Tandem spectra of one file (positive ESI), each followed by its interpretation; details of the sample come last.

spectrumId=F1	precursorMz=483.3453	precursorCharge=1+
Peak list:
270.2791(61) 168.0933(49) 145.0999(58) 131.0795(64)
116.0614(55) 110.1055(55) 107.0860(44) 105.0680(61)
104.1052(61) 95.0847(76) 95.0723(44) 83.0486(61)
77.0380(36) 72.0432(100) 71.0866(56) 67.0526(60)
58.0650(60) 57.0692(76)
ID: By mass alone: 95.0847 C7H11+, 58.0650 C3H8N+, 57.0692 C4H9+. RT = 340 s

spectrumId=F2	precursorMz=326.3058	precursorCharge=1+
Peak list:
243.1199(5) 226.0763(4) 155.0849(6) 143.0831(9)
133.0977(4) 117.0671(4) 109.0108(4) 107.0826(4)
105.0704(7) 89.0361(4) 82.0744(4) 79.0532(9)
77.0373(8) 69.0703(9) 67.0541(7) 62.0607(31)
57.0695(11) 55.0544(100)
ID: Main product ions: 62.0607 C2H8NO+, 57.0695 C4H9+, 55.0544 C4H7+. C20H40NO2+; most likely C20H39NO2 as [M+H]+. No structure assigned. (p = 0.80). RT = 332 s

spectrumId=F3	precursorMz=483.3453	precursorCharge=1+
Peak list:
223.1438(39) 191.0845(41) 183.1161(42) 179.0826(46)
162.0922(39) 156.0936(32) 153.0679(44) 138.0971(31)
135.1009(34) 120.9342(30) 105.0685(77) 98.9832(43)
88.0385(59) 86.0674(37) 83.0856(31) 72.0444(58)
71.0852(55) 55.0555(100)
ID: By mass alone: 88.0385 C3H6NO2+, 72.0444 C3H6NO+, 71.0852 C5H11+. RT = 339 s

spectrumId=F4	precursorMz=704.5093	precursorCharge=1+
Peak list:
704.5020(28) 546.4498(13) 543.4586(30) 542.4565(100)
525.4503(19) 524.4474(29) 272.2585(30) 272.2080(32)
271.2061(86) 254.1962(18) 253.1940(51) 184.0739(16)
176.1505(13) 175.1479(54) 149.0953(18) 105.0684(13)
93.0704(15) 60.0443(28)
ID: Assigned ions: 542.4565 C35H60NO3+, 271.2061 C19H27O+, 175.1479 C13H19+. A weak lead: HexCer 35:6;O2, C41H69NO8, [M+H]+. (p = 0.58). RT = 329 s

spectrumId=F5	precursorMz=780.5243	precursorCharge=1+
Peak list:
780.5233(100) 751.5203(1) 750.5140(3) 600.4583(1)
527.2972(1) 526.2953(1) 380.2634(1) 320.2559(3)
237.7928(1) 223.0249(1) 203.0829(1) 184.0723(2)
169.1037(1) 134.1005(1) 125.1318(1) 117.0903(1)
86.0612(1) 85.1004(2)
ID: Precursor loses CH2O to 750.5140, C6H12O6 to 600.4583. By mass alone: 125.1318 C9H17+, 85.1004 C6H13+. RT = 329 s

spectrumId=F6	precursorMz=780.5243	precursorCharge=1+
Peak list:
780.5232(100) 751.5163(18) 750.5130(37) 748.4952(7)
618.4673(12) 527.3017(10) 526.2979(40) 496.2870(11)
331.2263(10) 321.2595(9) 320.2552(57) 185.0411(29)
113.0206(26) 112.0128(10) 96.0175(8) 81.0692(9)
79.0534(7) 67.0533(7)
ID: Precursor loses CH2O to 750.5130, CH4O to 748.4952, C6H10O5 to 618.4673. By mass alone: 81.0692 C6H9+, 79.0534 C6H7+, 67.0533 C5H7+. RT = 325 s

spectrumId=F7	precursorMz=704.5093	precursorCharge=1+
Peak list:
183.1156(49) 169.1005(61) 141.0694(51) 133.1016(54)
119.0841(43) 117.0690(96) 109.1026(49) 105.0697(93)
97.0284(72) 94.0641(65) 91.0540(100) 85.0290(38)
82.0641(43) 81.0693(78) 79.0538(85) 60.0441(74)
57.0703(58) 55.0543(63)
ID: A weak lead: HexCer 35:6;O2, C41H69NO8, [M+H]+. A better scan would help confirm this. (p = 0.54). RT = 330 s

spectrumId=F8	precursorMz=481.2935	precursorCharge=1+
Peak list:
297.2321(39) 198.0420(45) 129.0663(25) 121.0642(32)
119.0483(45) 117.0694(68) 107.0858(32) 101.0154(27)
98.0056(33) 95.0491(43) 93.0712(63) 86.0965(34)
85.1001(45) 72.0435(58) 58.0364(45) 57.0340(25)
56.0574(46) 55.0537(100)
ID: By mass alone: 117.0694 C9H9+, 72.0435 C3H6NO+, 55.0537 C4H7+. RT = 353 s

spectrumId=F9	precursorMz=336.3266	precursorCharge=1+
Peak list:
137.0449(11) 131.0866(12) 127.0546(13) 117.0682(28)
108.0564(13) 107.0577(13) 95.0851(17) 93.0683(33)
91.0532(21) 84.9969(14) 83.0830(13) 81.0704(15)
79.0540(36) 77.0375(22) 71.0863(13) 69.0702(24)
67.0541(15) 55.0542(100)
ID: Fragment formulas: 95.0851 C7H11+, 91.0532 C7H7+, 79.0540 C6H7+, 77.0375 C6H5+, 69.0702 C5H9+, 55.0542 C4H7+. Ion formula probably C22H42NO+. (p = 0.82). RT = 322 s

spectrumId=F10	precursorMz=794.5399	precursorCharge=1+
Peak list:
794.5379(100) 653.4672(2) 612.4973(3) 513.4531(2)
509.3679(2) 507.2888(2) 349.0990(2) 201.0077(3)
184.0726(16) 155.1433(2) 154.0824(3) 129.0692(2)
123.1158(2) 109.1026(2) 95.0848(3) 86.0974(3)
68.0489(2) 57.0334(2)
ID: By mass alone: 155.1433 C10H19O+, 95.0848 C7H11+, 57.0334 C3H5O+. RT = 331 s

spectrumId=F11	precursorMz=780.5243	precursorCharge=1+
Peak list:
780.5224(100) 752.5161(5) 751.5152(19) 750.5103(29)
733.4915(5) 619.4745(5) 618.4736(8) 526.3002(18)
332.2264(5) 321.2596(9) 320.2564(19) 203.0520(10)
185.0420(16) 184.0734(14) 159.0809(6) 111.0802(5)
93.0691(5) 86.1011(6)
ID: Precursor loses CH2O to 750.5103. By mass alone: 111.0802 C7H11O+, 93.0691 C7H9+. RT = 329 s

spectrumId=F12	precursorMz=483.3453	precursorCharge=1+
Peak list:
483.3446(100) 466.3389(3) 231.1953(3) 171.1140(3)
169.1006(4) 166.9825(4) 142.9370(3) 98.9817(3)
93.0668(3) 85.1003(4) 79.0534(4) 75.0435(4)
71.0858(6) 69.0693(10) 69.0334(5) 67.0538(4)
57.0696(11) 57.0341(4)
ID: By mass alone: 71.0858 C5H11+, 69.0693 C5H9+, 57.0696 C4H9+. RT = 337 s

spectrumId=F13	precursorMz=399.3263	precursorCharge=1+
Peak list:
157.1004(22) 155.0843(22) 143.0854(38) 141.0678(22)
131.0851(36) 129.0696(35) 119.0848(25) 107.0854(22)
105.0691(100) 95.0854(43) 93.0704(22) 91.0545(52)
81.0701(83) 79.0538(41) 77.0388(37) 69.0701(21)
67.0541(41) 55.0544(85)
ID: Fragment formulas: 105.0691 C8H9+, 55.0544 C4H7+. Ion formula probably C27H43O2+. (p = 0.82). RT = 350 s

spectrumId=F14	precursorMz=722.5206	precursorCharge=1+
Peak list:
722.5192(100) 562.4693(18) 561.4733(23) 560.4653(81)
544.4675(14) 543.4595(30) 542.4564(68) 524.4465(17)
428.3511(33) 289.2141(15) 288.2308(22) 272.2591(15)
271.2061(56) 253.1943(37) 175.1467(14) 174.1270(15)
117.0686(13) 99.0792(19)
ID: A weak lead: HexCer 35:5;O3, C41H71NO9, [M+H]+. (p = 0.58). RT = 352 s

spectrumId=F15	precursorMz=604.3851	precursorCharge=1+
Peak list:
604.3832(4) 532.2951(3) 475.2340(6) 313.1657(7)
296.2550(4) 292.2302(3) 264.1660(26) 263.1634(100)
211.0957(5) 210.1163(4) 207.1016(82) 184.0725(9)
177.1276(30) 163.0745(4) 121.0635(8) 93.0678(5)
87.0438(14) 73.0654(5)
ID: Fragment formulas: 475.2340 C26H35O8+, 263.1634 C16H23O3+, 207.1016 C12H15O3+, 177.1276 C12H17O+, 121.0635 C8H9O+, 87.0438 C4H7O2+. [M+NH4]+ of C34H50O8, probably Cc1cc(CCC(=O)OCCOCCOCCOC(=O)CCc2cc(C)c(O)c(C(C)(C)C)c2)cc(C(C)(C)C)c1O. Likely class: Benzene and substituted derivatives. (p = 0.71). RT = 323 s.
Ranked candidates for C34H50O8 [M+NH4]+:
- 0.71 Cc1cc(CCC(=O)OCCOCCOCCOC(=O)CCc2cc(C)c(O)c(C(C)(C)C)c2)cc(C(C)(C)C)c1O
- 0.05 Cc1cc(O)c(C(C)(C)C)cc1CCC(=O)OCCOCCOCCOC(=O)CCc1cc(C(C)(C)C)c(O)cc1C
- 0.24 not listed

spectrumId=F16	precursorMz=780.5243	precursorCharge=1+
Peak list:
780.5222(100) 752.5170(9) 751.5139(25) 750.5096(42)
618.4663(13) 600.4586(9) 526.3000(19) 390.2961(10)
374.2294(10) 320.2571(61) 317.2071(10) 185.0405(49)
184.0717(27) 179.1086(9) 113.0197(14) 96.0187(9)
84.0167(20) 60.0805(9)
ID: Precursor loses CH2O to 750.5096, C6H12O6 to 600.4586. By mass alone: 96.0187 C3H2N3O+, 60.0805 C3H10N+. RT = 324 s

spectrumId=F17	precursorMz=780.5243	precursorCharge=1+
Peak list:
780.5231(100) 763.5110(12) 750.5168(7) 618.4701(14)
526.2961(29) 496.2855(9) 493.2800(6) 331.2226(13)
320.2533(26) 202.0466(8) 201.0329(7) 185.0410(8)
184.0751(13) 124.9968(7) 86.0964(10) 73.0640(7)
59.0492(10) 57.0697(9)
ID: Precursor loses C6H10O5 to 618.4701. By mass alone: 86.0964 C5H12N+, 59.0492 C3H7O+, 57.0697 C4H9+. RT = 331 s

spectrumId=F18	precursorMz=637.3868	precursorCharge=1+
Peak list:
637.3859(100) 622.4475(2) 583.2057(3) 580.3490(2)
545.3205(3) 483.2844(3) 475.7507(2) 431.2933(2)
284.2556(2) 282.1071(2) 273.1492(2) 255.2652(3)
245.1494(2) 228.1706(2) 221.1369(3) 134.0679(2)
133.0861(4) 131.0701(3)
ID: By mass alone: 133.0861 C6H13O3+, 131.0701 C6H11O3+. Possible markers: 133.0861 (polyethylene glycol unit). RT = 356 s

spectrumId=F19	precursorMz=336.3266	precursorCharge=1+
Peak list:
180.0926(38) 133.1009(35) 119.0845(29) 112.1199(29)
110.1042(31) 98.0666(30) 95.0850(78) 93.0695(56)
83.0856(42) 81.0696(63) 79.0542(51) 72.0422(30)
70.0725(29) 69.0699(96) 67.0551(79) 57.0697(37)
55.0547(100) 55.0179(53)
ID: Ion formula C22H42NO+; adduct and structure open. A better scan would help confirm this. (p = 0.93). RT = 322 s

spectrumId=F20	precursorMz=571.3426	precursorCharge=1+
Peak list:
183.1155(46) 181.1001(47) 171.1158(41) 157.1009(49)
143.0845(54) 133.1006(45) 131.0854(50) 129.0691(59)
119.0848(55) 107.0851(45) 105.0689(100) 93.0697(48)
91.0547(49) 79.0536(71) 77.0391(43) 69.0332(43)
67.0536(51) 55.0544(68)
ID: By mass alone: 105.0689 C8H9+, 79.0536 C6H7+, 55.0544 C4H7+. RT = 350 s

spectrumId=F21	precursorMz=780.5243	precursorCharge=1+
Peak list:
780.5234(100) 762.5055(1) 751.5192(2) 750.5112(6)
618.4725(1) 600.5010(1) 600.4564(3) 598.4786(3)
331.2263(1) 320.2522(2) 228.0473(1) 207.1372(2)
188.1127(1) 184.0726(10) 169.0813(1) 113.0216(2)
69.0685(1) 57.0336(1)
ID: Precursor loses CH2O to 750.5112, C6H10O5 to 618.4725, C6H12O6 to 600.4564. By mass alone: 57.0336 C3H5O+. RT = 324 s

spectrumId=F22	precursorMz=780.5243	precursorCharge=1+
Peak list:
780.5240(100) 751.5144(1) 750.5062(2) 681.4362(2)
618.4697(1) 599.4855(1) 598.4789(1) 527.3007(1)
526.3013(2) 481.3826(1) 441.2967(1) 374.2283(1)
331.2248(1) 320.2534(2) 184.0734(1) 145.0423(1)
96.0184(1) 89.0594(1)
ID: Precursor loses C6H10O5 to 618.4697. By mass alone: 96.0184 C3H2N3O+, 89.0594 C4H9O2+. Possible markers: 89.0594 (polyethylene glycol unit). RT = 338 s

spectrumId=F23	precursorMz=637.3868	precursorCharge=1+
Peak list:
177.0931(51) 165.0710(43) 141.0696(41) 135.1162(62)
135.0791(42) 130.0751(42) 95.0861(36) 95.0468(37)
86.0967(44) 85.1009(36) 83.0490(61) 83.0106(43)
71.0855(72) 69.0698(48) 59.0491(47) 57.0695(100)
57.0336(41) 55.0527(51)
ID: By mass alone: 135.1162 C10H15+, 71.0855 C5H11+, 57.0695 C4H9+. RT = 321 s

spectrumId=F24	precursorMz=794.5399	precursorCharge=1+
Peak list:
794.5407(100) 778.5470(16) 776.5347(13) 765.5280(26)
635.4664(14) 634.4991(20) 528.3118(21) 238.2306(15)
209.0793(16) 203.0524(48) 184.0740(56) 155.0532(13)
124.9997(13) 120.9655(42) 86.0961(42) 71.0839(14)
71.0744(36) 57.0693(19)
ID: By mass alone: 86.0961 C5H12N+, 57.0693 C4H9+. RT = 332 s

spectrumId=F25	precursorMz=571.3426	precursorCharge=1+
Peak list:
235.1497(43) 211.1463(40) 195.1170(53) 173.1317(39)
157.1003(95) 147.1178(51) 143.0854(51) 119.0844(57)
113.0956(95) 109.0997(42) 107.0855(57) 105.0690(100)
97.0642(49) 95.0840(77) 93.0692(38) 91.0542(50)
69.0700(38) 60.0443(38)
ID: By mass alone: 157.1003 C12H13+, 107.0855 C8H11+, 105.0690 C8H9+. RT = 359 s

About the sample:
Species: Tunicata
MS platform: 6545 Q-TOF LC/MS
Study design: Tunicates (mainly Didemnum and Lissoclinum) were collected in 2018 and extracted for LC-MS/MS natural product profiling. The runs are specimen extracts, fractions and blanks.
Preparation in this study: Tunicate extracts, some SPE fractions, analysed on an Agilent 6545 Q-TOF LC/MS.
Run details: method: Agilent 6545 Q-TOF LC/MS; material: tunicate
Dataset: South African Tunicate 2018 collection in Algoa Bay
